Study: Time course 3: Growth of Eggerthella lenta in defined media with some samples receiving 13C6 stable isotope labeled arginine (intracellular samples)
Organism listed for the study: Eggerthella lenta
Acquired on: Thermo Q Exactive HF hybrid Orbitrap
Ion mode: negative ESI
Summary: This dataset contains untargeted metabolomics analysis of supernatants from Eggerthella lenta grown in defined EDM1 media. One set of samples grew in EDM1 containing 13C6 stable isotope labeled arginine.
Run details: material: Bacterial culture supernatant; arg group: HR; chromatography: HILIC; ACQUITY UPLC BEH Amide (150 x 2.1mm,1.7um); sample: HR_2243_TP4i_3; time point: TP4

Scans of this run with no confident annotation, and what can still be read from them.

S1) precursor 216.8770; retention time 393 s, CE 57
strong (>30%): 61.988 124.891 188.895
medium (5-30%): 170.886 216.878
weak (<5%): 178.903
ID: Likely inorganic or metal-containing ion.

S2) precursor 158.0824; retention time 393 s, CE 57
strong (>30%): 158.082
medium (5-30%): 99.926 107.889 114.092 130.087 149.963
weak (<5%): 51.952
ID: Ion C7H12NO3-, likely [M-H]- of C7H13NO3; structure open. A better scan would help confirm this.
Chance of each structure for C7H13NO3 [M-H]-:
  2-methylbutyrylglycine, CCC(C)C(=O)NCC(=O)O, p=30%
  2-(2,2-dimethylpropanoylamino)acetic acid, CC(C)(C)C(=O)NCC(=O)O, p=13%
  Isovalerylglycine, CC(C)CC(=O)NCC(=O)O, p=3%
  other, p=54%

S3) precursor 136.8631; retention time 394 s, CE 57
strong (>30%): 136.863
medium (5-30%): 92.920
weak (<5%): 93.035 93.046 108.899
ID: Likely inorganic or metal-containing ion. A better scan would help confirm this.

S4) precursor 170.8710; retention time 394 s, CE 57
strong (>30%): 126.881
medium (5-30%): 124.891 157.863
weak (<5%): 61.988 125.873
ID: Likely inorganic or metal-containing ion.

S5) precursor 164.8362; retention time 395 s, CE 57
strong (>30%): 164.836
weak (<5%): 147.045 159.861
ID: Likely inorganic or metal-containing ion. A better scan would help confirm this.

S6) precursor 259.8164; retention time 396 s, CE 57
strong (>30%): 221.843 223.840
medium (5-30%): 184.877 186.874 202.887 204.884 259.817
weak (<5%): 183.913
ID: Likely inorganic or metal-containing ion.

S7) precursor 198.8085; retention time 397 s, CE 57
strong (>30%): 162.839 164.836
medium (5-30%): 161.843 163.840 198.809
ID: Likely inorganic or metal-containing ion.

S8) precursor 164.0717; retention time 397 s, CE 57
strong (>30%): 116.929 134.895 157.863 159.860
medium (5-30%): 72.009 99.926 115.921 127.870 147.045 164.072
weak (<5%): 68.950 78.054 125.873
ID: Ion formula C9H10NO2-; adduct and structure open. Much of the strong signal is not assigned to this ion. The spectrum may be mixed.

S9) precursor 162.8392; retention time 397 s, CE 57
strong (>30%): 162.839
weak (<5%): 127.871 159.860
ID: Likely inorganic or metal-containing ion. A better scan would help confirm this.

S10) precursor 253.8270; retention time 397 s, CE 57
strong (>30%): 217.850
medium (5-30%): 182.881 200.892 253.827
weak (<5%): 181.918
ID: Likely inorganic or metal-containing ion.

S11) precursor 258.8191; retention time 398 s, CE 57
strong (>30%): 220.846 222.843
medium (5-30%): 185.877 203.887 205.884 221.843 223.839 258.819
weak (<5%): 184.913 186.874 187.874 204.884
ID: Likely inorganic or metal-containing ion.

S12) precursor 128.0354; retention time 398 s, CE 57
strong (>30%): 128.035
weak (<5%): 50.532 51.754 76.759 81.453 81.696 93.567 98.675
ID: Ion formula C5H6NO3-; adduct and structure open. A better scan would help confirm this.

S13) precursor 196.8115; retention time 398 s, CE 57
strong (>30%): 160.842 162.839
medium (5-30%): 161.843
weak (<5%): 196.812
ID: Likely inorganic or metal-containing ion.

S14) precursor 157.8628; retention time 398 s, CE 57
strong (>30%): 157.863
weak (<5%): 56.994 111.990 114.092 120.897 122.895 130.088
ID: Likely inorganic or metal-containing ion. A better scan would help confirm this.

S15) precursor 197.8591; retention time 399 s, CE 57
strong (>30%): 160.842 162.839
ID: Likely inorganic or metal-containing ion. The spectrum may be mixed.
